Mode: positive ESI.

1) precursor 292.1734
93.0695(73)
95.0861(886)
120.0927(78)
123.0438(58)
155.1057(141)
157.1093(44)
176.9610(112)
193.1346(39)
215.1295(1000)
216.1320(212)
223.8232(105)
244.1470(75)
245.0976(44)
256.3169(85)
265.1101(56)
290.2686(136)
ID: Best ion formula, uncertain: C13H26NO6+. This scan alone may not settle the call. RT = 258 s

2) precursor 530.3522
125.0975(50)
133.0853(111) (C6H13O3+)
143.1066(1000) (C8H15O2+)
144.1135(137)
177.1112(106) (C8H17O4+)
205.1687(61)
212.1343(56)
317.1613(50)
358.7221(45)
358.9629(51)
409.1918(53)
465.1982(62)
485.8029(48)
513.3310(192)
514.3315(109)
515.3187(74)
528.3065(55)
530.3547(529) (precursor)
ID: [M+NH4]+ of C24H48O11; best candidate, uncertain: CCCCCC(=O)OCCOCCOCCOCCOCCOCCOCCOCCOCCO. This scan alone may not settle the call. RT = 260 s.
Chance of each structure for C24H48O11 [M+NH4]+: CCCCCC(=O)OCCOCCOCCOCCOCCOCCOCCOCCOCCO: 0.63; none of these: 0.37

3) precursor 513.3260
89.0613(63)
133.0849(140) (C6H13O3+)
139.1130(61)
142.9423(58)
143.0421(58)
143.1060(1000) (C8H15O2+)
144.1102(51)
176.8261(58)
221.1420(59)
275.1898(77)
276.1209(59)
276.1588(55)
318.1512(58)
337.1218(59)
439.1800(53)
499.2944(55)
511.3019(79)
511.7222(56)
ID: Best ion formula, uncertain: C24H49O11+. RT = 260 s.
Chance of each structure for C24H48O11 [M+H]+: CCC(C)(C)C(=O)OCCOCCOCCOCCOCCOCCOCCOCCOCCO: 0.14; CCCCCC(=O)OCCOCCOCCOCCOCCOCCOCCOCCOCCO: 0.04; none of these: 0.82

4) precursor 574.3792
89.0604(101) (C4H9O2+)
133.0856(68) (C6H13O3+)
143.1070(1000) (C8H15O2+)
144.1116(110)
187.1350(61)
197.1576(37)
221.1339(34)
275.1818(71)
313.1523(33)
317.2231(35)
422.9863(34)
463.2466(39)
557.3558(175)
558.3621(168)
572.0358(43)
572.2368(66)
572.8221(57)
574.3760(459) (precursor)
ID: The ion is C26H56NO12+. This scan alone may not settle the call. RT = 261 s

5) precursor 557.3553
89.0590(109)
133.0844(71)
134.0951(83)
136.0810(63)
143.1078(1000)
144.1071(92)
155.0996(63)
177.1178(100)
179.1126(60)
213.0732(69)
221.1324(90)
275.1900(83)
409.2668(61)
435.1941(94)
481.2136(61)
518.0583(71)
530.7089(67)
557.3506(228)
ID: The ion is C26H53O12+. This scan alone may not settle the call. RT = 261 s

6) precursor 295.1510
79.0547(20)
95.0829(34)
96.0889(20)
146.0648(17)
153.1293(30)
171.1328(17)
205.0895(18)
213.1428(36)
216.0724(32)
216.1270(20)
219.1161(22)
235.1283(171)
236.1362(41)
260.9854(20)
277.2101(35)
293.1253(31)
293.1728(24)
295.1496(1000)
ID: Best ion formula, uncertain: C14H24NaO5+. This scan alone may not settle the call. RT = 262 s

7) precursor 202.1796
135.0038(31)
153.9536(40)
155.9725(30)
156.1817(45)
165.1242(43)
174.1859(364) (C10H24NO+)
184.1669(117)
185.1706(32)
202.1801(1000) (precursor)
ID: C11H24NO2+; most likely C11H23NO2 as [M+H]+. No structure assigned. This scan alone may not settle the call. RT = 263 s

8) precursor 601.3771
89.0601(90) (C4H9O2+)
124.0390(60)
133.0851(173) (C6H13O3+)
143.1065(1000) (C8H15O2+)
144.1104(215)
177.1188(119)
210.1128(75)
263.1310(71)
289.1569(104) (C21H21O+)
335.1967(73)
343.0926(86)
370.3840(75)
431.2723(73)
558.0156(65)
560.0501(69)
562.2004(62)
599.3449(90)
601.3727(104) (precursor)
ID: Best ion formula, uncertain: C28H57O13+. This scan alone may not settle the call. RT = 264 s

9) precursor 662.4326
89.0588(61) (C4H9O2+)
133.0870(57)
143.1065(1000) (C8H15O2+)
144.1106(117)
145.0071(40)
152.0693(52) (C8H10NO2+)
177.1124(61) (C8H17O4+)
284.8960(42)
295.1638(42)
350.1899(44)
409.0091(42)
414.1576(41)
422.1736(47)
583.3773(47)
645.4095(91)
659.2134(63)
659.3710(41)
662.4308(637) (precursor)
ID: Best ion formula, uncertain: C30H64NO14+. RT = 265 s

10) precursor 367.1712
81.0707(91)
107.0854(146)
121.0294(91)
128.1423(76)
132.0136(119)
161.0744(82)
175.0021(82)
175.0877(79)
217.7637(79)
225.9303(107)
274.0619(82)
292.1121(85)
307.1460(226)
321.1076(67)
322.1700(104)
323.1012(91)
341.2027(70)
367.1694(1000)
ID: Best ion formula, uncertain: C17H28NaO7+. This scan alone may not settle the call. RT = 266 s

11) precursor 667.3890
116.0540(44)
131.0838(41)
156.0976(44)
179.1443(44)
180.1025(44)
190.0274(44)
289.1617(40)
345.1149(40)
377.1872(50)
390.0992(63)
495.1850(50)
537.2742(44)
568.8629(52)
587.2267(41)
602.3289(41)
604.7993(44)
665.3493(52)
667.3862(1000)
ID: Best ion formula, uncertain: C30H60NaO14+. Another ion of the same compound would help confirm this. RT = 266 s

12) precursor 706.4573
87.0448(149) (C4H7O2+)
87.0945(92)
133.0808(115)
143.1071(1000) (C8H15O2+)
144.1122(136)
199.1283(131)
251.0824(90)
349.1780(161) (C23H25O3+)
430.2419(95)
446.7708(90)
585.3922(77)
602.0026(115)
614.0472(97)
659.0857(100)
661.3022(120)
666.1928(87)
703.2316(92)
706.4598(808) (precursor)
ID: Best ion formula, uncertain: C32H68NO15+. This scan alone may not settle the call. RT = 267 s

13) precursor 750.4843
133.0870(221)
135.0809(97) (C9H11O+)
143.1068(1000) (C8H15O2+)
175.1138(103)
189.1337(117)
215.0797(103) (C9H13NO5+•)
231.2090(103) (C17H27+)
238.1123(100)
239.1467(100)
263.1610(110)
401.7358(100)
437.1510(131) (C14H29O15+)
458.2451(100)
599.0109(121)
688.8434(100)
707.5936(148)
747.9852(138)
748.0941(103)
ID: C34H72NO16+; most likely C34H68O16 as [M+NH4]+. No structure assigned. This scan alone may not settle the call. RT = 268 s.
Chance of each structure for C34H68O16 [M+NH4]+: CCCCCC(=O)OCCOCCOCCOCCOCCOCCOCCOCCOCCOCCOCCOCCOCCOCCO (in silico): 0.16; none of these: 0.84

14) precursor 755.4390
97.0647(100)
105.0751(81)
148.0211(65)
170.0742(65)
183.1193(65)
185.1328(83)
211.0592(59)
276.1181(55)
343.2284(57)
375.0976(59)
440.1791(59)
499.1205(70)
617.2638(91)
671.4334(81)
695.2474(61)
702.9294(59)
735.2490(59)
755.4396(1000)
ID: Best ion formula, uncertain: C34H68NaO16+. Another ion of the same compound would help confirm this. RT = 269 s

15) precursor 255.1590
109.0979(76)
123.0803(109) (C8H11O+)
123.1197(82)
132.0456(76)
139.0687(145)
145.0495(79) (C6H9O4+)
151.1546(169)
153.0849(94)
158.1072(85)
164.1463(60)
177.1099(73)
193.1525(60)
195.1386(1000) (C12H19O2+)
196.1455(335)
235.1130(60)
238.9431(63)
239.1537(60)
255.1583(302) (precursor)
ID: C14H23O4+; most likely C14H22O4 as [M+H]+. No structure assigned. This scan alone may not settle the call. RT = 270 s

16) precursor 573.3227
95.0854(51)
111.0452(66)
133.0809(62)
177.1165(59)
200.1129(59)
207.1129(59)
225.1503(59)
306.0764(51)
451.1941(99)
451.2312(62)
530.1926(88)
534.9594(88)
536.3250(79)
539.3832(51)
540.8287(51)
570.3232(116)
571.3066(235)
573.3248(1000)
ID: Fragments with one fitting formula: 95.0854 C7H11+. RT = 270 s

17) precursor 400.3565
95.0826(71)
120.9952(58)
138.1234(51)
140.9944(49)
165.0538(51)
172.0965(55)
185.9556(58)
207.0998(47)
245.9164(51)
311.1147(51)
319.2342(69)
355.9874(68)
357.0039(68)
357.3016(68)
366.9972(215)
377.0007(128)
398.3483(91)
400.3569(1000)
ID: Best ion formula, uncertain: C27H46NO+. This scan alone may not settle the call. RT = 273 s

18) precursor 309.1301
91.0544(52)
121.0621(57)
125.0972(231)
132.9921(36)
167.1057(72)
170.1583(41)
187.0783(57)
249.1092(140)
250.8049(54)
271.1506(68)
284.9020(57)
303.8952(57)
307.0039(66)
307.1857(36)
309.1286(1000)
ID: Best ion formula, uncertain: C14H22NaO6+. This scan alone may not settle the call. RT = 273 s

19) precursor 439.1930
95.0470(92) (C4H8NaO+)
112.0865(48)
128.0723(53)
130.0653(46)
143.1045(51)
155.0109(53)
159.1147(53)
177.1256(149) (C10H18NaO+)
204.1027(51)
247.1741(59)
259.1303(79) (C14H20NaO3+)
294.1054(49) (C13H19NaO6+•)
305.9822(56)
319.1515(97)
320.1598(132)
351.2542(64)
379.1725(380) (C18H28NaO7+)
439.1942(1000) (precursor)
ID: Best ion formula, uncertain: C20H32NaO9+. RT = 273 s

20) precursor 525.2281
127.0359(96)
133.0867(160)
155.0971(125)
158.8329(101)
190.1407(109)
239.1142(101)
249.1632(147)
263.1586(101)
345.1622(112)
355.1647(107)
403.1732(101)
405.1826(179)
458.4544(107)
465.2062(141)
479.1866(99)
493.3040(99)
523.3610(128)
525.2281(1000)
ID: Best ion formula, uncertain: C24H38NaO11+. This scan alone may not settle the call. RT = 275 s

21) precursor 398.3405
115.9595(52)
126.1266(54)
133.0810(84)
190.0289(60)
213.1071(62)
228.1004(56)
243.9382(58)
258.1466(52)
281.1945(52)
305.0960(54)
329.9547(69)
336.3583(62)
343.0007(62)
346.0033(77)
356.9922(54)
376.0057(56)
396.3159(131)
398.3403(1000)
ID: Best ion formula, uncertain: C27H44NO+. This scan alone may not settle the call. RT = 276 s

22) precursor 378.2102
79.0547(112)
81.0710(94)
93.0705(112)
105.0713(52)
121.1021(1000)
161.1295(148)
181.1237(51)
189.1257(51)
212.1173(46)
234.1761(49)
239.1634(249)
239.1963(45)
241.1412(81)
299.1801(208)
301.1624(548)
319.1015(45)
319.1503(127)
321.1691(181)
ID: The ion is C17H32NO8+. This scan alone may not settle the call. RT = 278 s

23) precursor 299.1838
79.0536(258) (C6H7+)
81.0712(91)
94.0393(108)
95.0601(91)
105.0709(78)
107.0872(78)
119.0856(405) (C9H11+)
121.1014(1000) (C9H13+)
122.1047(82)
123.0811(294) (C8H11O+)
133.1014(105) (C10H13+)
135.1147(206)
161.1322(474) (C12H17+)
183.1039(177)
239.1634(350) (C14H23O3+)
258.2614(101)
265.1759(88)
283.1790(95)
ID: C16H27O5+; most likely C16H26O5 as [M+H]+. No structure assigned. This scan alone may not settle the call. RT = 279 s.
Chance of each structure for C16H26O5 [M+H]+: CC(=O)OCCCC(=O)C1(C)CC(OC(C)=O)CC1(C)C: 0.22; COC1OC(OC(C)=O)C23OCCC2C(C)CCC3C1C: 0.13; CC1(C)C2CC(C=O)C(CCOCCOCC(=O)O)C1C2: 0.04; none of these: 0.61

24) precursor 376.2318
93.0714(394)
95.0863(93) (C7H11+)
121.1016(567) (C9H13+)
122.1042(82)
125.0981(118)
161.1293(437)
162.1371(111)
163.1367(78)
179.1442(342)
183.1025(83)
239.1633(417) (C14H23O3+)
240.1611(115)
241.1386(87)
299.1842(1000) (C16H27O5+)
300.1898(192)
301.1644(167) (C15H25O6+)
356.2627(83)
374.1457(93)
ID: C18H34NO7+; most likely C18H30O7 as [M+NH4]+. No structure assigned. This scan alone may not settle the call. RT = 280 s

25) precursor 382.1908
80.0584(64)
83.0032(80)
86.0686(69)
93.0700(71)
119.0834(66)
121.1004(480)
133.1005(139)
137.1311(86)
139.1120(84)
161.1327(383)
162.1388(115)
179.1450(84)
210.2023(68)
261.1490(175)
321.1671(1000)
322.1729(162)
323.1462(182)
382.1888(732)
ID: C18H30NaO7+; most likely C18H30O7 as [M+Na]+. No structure assigned. The selected precursor is its M+1 isotope peak. RT = 280 s

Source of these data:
Organism: Homo sapiens
Mass spectrometer: maXis impact HD
Material: stool (fecal swab)
Extract: 90% ethanol-water
Method: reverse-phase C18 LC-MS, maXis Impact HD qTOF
Dataset: American Gut Phase 1 - Metabolomics
